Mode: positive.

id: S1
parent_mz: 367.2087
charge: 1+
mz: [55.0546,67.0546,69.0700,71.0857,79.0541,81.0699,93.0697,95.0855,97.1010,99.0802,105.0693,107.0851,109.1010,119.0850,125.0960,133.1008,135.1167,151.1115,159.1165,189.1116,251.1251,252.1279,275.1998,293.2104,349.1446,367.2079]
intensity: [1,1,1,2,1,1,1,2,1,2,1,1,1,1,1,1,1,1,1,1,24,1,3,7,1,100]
ion: [null,"C5H7+",null,"C5H11+",null,"C6H9+","C7H9+","C7H11+",null,"C6H11O+",null,null,"C8H13+",null,"C8H13O+",null,null,null,null,null,"C12H20NaO4+",null,"C18H27O2+","C18H29O3+",null,"C18H32NaO6+ precursor"]
Annotation: Ion formula probably C18H32NaO6+. tR 5.5 min.

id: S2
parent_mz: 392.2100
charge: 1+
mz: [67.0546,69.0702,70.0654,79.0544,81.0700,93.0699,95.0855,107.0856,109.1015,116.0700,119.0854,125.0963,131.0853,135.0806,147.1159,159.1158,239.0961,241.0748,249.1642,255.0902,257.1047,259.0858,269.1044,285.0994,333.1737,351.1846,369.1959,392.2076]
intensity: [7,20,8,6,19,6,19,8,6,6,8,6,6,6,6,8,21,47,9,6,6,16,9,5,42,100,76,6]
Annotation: Low-mass fragments fit 135.0806 C9H11O+, 131.0853 C10H11+, 125.0963 C8H13O+, 119.0854 C9H11+, 116.0700 C5H10NO2+, 109.1015 C8H13+, 107.0856 C8H11+, 95.0855 C7H11+, 93.0699 C7H9+, 81.0700 C6H9+, 79.0544 C6H7+, 70.0654 C4H8N+, 69.0702 C5H9+, 67.0546 C5H7+. tR 5.5 min.

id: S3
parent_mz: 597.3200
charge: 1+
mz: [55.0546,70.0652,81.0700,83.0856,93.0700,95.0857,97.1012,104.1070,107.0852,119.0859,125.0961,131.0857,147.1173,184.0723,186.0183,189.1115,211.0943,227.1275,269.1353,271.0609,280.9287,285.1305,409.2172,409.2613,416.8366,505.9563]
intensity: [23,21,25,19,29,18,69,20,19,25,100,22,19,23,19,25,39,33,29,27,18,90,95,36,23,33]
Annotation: Low-mass fragments fit 147.1173 C11H15+, 131.0857 C10H11+, 125.0961 C8H13O+, 119.0859 C9H11+, 107.0852 C8H11+, 104.1070 C5H14NO+, 97.1012 C7H13+, 95.0857 C7H11+, 93.0700 C7H9+, 83.0856 C6H11+, 81.0700 C6H9+, 70.0652 C4H8N+, 55.0546 C4H7+. tR 5.5 min.

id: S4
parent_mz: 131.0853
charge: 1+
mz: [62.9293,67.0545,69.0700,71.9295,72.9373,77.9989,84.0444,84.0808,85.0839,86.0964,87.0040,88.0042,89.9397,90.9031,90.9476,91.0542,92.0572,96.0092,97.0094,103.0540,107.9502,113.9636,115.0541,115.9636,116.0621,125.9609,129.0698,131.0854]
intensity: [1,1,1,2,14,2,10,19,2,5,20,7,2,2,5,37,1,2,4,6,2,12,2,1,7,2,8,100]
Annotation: Losses from the precursor: C2H4 to 103.0540. Low-mass fragments fit 129.0698 C10H9+, 115.0541 C9H7+, 103.0540 C8H7+, 91.0542 C7H7+. tR 5.5 min.

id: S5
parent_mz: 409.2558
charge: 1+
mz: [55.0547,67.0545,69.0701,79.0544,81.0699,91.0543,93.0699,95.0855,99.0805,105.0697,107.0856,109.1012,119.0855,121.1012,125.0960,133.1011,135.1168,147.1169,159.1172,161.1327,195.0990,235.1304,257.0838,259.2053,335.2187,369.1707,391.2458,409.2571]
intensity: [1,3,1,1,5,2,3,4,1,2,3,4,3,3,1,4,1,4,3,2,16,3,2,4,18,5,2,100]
ion: ["C4H7+","C5H7+","C5H9+","C6H7+","C6H9+","C7H7+","C7H9+","C7H11+","C6H11O+","C8H9+","C8H11+","C8H13+","C9H11+","C9H13+","C8H13O+","C10H13+","C10H15+","C11H15+","C12H15+","C12H17+","C9H16NaO3+","C12H20NaO3+",null,"C18H27O+","C18H32NaO4+",null,"C21H36NaO5+","C21H38NaO6+ precursor"]
Annotation: C21H38NaO6+; most likely C21H38O6 as [M+Na]+. No structure assigned. tR 5.5 min.

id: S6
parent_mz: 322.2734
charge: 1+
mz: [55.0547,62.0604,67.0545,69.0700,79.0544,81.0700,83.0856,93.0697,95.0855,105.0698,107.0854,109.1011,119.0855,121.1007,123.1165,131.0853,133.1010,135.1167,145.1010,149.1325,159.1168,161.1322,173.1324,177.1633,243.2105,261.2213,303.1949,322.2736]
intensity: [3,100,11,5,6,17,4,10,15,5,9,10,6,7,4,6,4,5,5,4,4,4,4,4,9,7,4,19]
ion: [null,"C2H8NO+","C5H7+","C5H9+","C6H7+","C6H9+",null,"C7H9+","C7H11+","C8H9+","C8H11+","C8H13+","C9H11+","C9H13+",null,"C10H11+","C10H13+","C10H15+","C11H13+","C11H17+","C12H15+","C12H17+",null,null,"C18H27+","C18H29O+",null,"C20H36NO2+ precursor"]
Annotation: A weak lead: NAE 18:3, C20H35NO2, [M+H]+. tR 5.6 min.

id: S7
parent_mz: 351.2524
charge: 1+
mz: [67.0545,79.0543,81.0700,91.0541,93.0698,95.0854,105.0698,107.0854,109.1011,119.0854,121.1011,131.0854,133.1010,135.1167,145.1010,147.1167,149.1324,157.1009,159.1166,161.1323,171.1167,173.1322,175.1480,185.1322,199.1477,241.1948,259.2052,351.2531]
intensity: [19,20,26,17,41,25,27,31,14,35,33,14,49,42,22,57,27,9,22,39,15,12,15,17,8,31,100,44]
ion: ["C5H7+","C6H7+","C6H9+","C7H7+","C7H9+","C7H11+","C8H9+","C8H11+","C8H13+","C9H11+","C9H13+","C10H11+","C10H13+","C10H15+","C11H13+","C11H15+","C11H17+","C12H13+","C12H15+","C12H17+","C13H15+","C13H17+","C13H19+","C14H17+",null,"C18H25+","C18H27O+","C21H35O4+ precursor"]
Annotation: C21H35O4+; most likely C21H34O4 as [M+H]+. No structure assigned. tR 5.6 min.

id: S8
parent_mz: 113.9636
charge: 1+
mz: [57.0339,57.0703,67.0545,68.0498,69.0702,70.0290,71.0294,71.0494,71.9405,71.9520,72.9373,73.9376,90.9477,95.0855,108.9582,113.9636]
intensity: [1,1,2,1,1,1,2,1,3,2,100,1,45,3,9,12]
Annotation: Likely iron adduct ion: FeC2H4NO+. tR 5.6 min.

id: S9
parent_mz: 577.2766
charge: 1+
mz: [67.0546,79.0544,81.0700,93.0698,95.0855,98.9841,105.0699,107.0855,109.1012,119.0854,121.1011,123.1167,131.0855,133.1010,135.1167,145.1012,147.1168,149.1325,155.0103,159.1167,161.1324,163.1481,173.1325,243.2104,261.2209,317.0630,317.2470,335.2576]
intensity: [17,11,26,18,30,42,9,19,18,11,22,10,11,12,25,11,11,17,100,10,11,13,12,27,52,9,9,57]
ion: ["C5H7+","C6H7+","C6H9+","C7H9+","C7H11+","H4O4P+","C8H9+","C8H11+","C8H13+","C9H11+","C9H13+","C9H15+","C10H11+","C10H13+","C10H15+","C11H13+","C11H15+","C11H17+","C3H8O5P+","C12H15+","C12H17+","C12H19+","C13H17+","C18H27+","C18H29O+","C9H18O10P+","C21H33O2+","C21H35O3+"]
Annotation: Ion formula probably C27H46O11P+. tR 5.6 min.

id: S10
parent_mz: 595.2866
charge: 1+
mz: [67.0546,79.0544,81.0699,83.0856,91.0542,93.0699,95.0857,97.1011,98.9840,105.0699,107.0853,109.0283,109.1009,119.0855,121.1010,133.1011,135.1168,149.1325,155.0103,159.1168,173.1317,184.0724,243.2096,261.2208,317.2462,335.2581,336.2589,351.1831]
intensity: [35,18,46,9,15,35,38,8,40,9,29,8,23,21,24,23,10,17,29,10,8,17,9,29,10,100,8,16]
ion: ["C5H7+","C6H7+","C6H9+","C6H11+","C7H7+","C7H9+","C7H11+","C7H13+","H4O4P+","C8H9+","C8H11+","C6H5O2+","C8H13+","C9H11+","C9H13+","C10H13+","C10H15+","C11H17+","C3H8O5P+","C12H15+","C13H17+","C9H12O4+•","C18H27+","C18H29O+","C21H33O2+","C21H35O3+",null,null]
Annotation: A weak lead: LPI 18:3, C27H47O12P, [M+H]+. tR 5.6 min.

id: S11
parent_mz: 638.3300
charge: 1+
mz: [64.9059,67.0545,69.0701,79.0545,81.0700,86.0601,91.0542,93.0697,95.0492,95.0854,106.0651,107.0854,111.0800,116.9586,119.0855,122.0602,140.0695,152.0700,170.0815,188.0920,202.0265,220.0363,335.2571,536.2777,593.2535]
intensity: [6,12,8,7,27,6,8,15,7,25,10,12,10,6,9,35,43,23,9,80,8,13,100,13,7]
ion: [null,"C5H7+","C5H9+","C6H7+","C6H9+","C4H8NO+","C7H7+","C7H9+","C6H7O+","C7H11+","C7H8N+","C8H11+","C7H11O+",null,"C9H11+","C7H8NO+","C7H10NO2+","C8H10NO2+","C8H12NO3+","C8H14NO4+","C7H9NO4P+","C7H11NO5P+","C21H35O3+","C28H43NO7P+",null]
Annotation: Tentatively Hexosyl LPE 18:3, CCC=CCC=CCC=CCCCCCCCC(=O)OC(CO)COP(=O)(O)OCCNC1OC(CO)C(O)C(O)C1O or a related isomer (C29H52NO12P, [M+H]+). tR 5.6 min.

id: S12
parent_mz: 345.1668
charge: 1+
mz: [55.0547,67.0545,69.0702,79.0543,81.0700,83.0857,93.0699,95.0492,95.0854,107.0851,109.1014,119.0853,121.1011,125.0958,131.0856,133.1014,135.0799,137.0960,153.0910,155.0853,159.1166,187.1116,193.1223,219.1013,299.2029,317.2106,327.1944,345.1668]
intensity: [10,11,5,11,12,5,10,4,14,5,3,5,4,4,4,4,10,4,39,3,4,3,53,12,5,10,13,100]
ion: ["C4H7+","C5H7+","C5H9+","C6H7+","C6H9+","C6H11+","C7H9+","C6H7O+","C7H11+","C8H11+","C8H13+","C9H11+","C9H13+","C8H13O+","C10H11+","C10H13+","C9H11O+","C9H13O+","C9H13O2+","C12H11+","C12H15+","C13H15O+","C12H17O2+","C13H15O3+",null,null,null,"C18H26NaO5+ precursor"]
Annotation: Ion formula probably C18H26NaO5+. This scan alone may not settle the call. tR 5.6 min.

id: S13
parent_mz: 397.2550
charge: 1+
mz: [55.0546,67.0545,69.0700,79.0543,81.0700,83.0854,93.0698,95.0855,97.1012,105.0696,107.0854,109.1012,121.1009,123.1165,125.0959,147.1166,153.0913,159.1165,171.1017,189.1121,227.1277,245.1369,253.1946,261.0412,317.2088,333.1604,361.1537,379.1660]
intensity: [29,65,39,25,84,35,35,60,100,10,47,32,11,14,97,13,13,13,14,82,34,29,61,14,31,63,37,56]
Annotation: Low-mass fragments fit 171.1017 C9H15O3+, 159.1165 C12H15+, 153.0913 C9H13O2+, 147.1166 C11H15+, 125.0959 C8H13O+, 123.1165 C9H15+, 121.1009 C9H13+, 109.1012 C8H13+, 107.0854 C8H11+, 105.0696 C8H9+, 97.1012 C7H13+, 95.0855 C7H11+, 93.0698 C7H9+, 83.0854 C6H11+, 81.0700 C6H9+, 79.0543 C6H7+, 69.0700 C5H9+, 67.0545 C5H7+, 55.0546 C4H7+. tR 5.6 min.

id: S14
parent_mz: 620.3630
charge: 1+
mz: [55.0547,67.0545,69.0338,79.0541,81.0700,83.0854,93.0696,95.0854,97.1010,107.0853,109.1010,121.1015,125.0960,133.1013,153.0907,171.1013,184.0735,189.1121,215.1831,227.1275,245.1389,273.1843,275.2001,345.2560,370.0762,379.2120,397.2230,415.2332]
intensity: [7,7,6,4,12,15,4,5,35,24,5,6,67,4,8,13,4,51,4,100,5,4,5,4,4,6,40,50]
ion: ["C4H7+","C5H7+","C4H5O+","C6H7+","C6H9+","C6H11+","C7H9+","C7H11+","C7H13+","C8H11+","C8H13+","C9H13+","C8H13O+","C10H13+","C9H13O2+","C9H15O3+",null,"C9H17O4+",null,"C12H19O4+","C12H21O5+","C18H25O2+","C18H27O2+",null,null,null,"C21H33O7+","C21H35O8+"]
Annotation: Ion formula probably C30H54NO12+. tR 5.6 min.

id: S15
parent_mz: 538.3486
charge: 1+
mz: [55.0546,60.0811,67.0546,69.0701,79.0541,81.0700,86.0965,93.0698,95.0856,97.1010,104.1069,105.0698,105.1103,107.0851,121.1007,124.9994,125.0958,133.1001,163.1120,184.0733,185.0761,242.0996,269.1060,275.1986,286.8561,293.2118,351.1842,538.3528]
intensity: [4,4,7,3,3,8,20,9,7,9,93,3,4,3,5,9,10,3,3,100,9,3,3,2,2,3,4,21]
ion: ["C4H7+","C3H10N+","C5H7+",null,null,"C6H9+","C5H12N+","C7H9+","C7H11+","C7H13+","C5H14NO+",null,null,null,"C9H13+","C2H6O4P+","C8H13O+",null,null,"C5H15NO4P+",null,null,null,null,null,null,null,"C26H53NO8P+ precursor"]
Annotation: Probably LPC 18:1;O, C26H52NO8P, as [M+H]+. tR 5.6 min.

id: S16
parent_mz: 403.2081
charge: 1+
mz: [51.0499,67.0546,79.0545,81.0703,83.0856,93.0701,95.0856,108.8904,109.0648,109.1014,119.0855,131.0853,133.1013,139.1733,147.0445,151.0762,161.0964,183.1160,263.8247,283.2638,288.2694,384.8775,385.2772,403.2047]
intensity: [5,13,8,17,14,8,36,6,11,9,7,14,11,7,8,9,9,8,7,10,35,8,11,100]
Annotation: Low-mass fragments fit 133.1013 C10H13+, 131.0853 C10H11+, 119.0855 C9H11+, 109.1014 C8H13+, 109.0648 C7H9O+, 95.0856 C7H11+, 93.0701 C7H9+, 83.0856 C6H11+, 81.0703 C6H9+, 79.0545 C6H7+, 67.0546 C5H7+. tR 5.6 min.

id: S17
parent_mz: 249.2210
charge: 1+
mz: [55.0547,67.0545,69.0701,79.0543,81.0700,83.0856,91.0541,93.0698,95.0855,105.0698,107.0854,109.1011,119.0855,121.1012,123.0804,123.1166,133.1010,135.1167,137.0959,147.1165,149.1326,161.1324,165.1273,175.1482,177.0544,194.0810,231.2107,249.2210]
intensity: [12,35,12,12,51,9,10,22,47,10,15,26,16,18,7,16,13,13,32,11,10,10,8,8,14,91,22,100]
ion: ["C4H7+","C5H7+","C5H9+","C6H7+","C6H9+","C6H11+","C7H7+","C7H9+","C7H11+","C8H9+","C8H11+","C8H13+","C9H11+","C9H13+","C8H11O+","C9H15+","C10H13+","C10H15+","C9H13O+","C11H15+","C11H17+","C12H17+","C11H17O+","C13H19+",null,null,"C17H27+","C17H29O+ precursor"]
Annotation: The ion is C17H29O+. tR 5.6 min.

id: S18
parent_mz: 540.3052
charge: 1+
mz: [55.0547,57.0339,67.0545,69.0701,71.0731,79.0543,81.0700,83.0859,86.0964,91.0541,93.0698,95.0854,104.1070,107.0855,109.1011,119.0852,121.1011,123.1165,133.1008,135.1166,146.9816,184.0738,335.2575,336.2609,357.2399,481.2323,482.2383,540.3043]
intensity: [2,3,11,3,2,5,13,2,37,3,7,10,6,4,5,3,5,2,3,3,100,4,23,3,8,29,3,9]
ion: [null,null,"C5H7+",null,null,"C6H7+","C6H9+",null,"C5H12N+",null,"C7H9+","C7H11+","C5H14NO+","C8H11+","C8H13+",null,"C9H13+",null,null,null,"C2H5NaO4P+",null,"C21H35O3+",null,null,"C23H39NaO7P+",null,"C26H48NNaO7P+ precursor"]
Annotation: A weak lead: LPC 18:3, C26H48NO7P, [M+Na]+. tR 5.7 min.

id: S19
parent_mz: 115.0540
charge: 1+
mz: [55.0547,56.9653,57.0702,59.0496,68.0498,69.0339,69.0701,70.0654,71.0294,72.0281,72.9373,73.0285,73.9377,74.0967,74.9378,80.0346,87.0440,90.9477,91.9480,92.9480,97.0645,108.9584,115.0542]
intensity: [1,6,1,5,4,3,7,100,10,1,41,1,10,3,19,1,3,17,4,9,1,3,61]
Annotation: Unassigned. tR 5.7 min.

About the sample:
Source given for the study: C57BL/6N
Acquired on: Q Exactive
Method: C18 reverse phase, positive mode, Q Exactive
Time: pre sleep deprivation
Material: control food
Extract: methanol-water (1:1)
Latitude and longitude as deposited: 42.06 N, 87.67 W
Dataset: ONR Primary - Stool
Repository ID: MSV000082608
